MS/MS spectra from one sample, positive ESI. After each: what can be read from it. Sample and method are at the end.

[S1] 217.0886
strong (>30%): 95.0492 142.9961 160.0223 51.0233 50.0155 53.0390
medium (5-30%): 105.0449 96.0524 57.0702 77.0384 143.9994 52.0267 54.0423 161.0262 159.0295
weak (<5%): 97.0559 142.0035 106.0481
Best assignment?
By mass alone: 57.0702 C4H9+, 53.0390 C4H5+, 51.0233 C4H3+. tR 9.8 min.

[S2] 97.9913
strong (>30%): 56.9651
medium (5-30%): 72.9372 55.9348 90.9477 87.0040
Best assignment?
Reads as inorganic or metal-containing ion. tR 9.8 min.

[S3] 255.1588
strong (>30%): 95.0492 [C6H7O+] 158.0270 51.0233 [C4H3+] 214.0895 141.0004 56.9651 195.1382 [C12H19O2+ loss of C2H4O2] 50.0155 [C4H2+•] 57.0702 [C4H9+]
medium (5-30%): 53.0389 [C4H5+] 250.0055 231.9952 105.0449 255.1596 [C14H23O4+ precursor] 109.1013 [C8H13+] 84.9598 77.0388 [C6H5+] 196.1416 215.0931
weak (<5%): 176.9386 232.9295 111.0806 [C7H11O+] 96.0527 73.9912 159.0301 55.0546 149.1325 125.0959 250.9367 139.0757 83.0854 67.0542 72.0809 95.0854 52.0267 142.0042
Best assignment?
C14H23O4+; most likely C14H22O4 as [M+H]+. No structure assigned. tR 9.8 min.

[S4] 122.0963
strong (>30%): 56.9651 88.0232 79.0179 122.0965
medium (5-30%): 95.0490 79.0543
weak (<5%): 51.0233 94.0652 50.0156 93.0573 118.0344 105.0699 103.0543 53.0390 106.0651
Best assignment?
Best ion formula, uncertain: C8H12N+. This spectrum alone may not be enough to confirm it. Much of the strong signal is not assigned to this ion. tR 9.8 min.

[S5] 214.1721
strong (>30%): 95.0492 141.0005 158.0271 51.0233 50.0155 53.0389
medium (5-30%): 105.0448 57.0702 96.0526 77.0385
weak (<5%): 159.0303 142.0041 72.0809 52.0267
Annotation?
Unknown. tR 9.8 min.

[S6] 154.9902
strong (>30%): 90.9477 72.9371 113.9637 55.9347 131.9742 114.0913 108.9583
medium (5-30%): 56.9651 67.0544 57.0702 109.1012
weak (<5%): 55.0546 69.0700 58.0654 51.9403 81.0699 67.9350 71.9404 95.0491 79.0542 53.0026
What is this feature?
Reads as inorganic or metal-containing ion. tR 9.8 min.

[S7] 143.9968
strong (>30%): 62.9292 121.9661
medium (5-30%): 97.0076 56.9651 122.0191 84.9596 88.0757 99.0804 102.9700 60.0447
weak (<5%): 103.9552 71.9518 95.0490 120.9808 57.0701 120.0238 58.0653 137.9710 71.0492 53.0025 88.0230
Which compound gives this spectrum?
Reads as inorganic or metal-containing ion. tR 9.8 min.

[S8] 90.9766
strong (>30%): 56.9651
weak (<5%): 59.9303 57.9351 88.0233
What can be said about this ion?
Reads as inorganic or metal-containing ion. This scan alone may not settle the call. tR 9.8 min.

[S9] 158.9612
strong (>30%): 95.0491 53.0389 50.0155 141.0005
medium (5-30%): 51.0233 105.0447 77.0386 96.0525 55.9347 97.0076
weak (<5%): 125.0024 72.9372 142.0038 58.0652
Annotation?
Unassigned. tR 9.8 min.

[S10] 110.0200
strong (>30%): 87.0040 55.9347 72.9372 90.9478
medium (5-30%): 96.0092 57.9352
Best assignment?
Reads as inorganic or metal-containing ion. tR 9.9 min.

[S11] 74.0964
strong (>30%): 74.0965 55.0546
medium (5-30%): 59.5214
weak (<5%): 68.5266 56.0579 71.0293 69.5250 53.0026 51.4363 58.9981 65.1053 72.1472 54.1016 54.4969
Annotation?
Best ion formula, uncertain: C4H12N+. tR 9.9 min.

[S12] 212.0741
strong (>30%): 95.0492 [C6H7O+] 141.0005 [C6H5O2S+ loss of C4H9N] 51.0234 [C4H3+] 53.0390 [C4H5+] 212.0741 [C10H14NO2S+ precursor]
medium (5-30%): 50.0155 [C4H2+•] 70.0652 [C4H8N+] 105.0447 170.0266 [C7H8NO2S+ loss of C3H6] 96.0526
weak (<5%): 57.0702 [C4H9+] 91.0542 [C7H7+] 55.0547 [C4H7+] 56.9652 84.9599 95.0860 88.0760 142.0034 71.0731 53.0026 66.9379
Annotation?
Best ion formula, uncertain: C10H14NO2S+. tR 9.9 min.
Chance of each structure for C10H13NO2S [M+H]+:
- 1-(benzenesulfonyl)pyrrolidine, O=S(=O)(c1ccccc1)N1CCCC1, p=0.44
- something else, p=0.56

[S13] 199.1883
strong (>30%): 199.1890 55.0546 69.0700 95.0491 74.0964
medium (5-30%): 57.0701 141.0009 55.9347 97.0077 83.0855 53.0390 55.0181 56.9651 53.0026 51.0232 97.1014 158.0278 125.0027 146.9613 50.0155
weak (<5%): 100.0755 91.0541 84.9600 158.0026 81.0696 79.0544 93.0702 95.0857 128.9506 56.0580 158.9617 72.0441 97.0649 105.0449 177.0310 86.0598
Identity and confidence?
C12H24NO+; most likely C12H23NO as [M+H]+. No structure assigned. The selected precursor is its M+1 isotope peak. tR 9.9 min.

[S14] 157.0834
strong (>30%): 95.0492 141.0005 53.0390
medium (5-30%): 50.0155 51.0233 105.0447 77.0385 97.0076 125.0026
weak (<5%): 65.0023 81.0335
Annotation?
Best ion formula, uncertain: C6H14NaO3+. This spectrum alone may not be enough to confirm it. tR 9.9 min.

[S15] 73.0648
strong (>30%): 55.0546 [C4H7+ loss of H2O]
medium (5-30%): 59.5214 73.0649 [C4H9O+ precursor] 71.0292 58.9981 68.5263 53.0025
weak (<5%): 60.9581 53.0390 70.8391 60.8011 65.1182 51.8304
What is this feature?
C4H9O+; most likely C4H8O as [M+H]+. No structure assigned. tR 9.9 min.
Chance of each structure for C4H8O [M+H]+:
- 2-methylpropanal, CC(C)C=O, p=0.26
- Butanone, CCC(C)=O, p=0.14
- Butanal, CCCC=O, p=0.13
- Tetrahydrofuran, C1CCOC1, p=0.05
- something else, p=0.42

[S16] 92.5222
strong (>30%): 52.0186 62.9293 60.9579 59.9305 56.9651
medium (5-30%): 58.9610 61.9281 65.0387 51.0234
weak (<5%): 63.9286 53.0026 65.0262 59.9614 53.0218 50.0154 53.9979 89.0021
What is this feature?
Unassigned. tR 9.9 min.

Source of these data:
Instrument: Q Exactive
Sample metadata: run type: blank; method: positive mode
Title: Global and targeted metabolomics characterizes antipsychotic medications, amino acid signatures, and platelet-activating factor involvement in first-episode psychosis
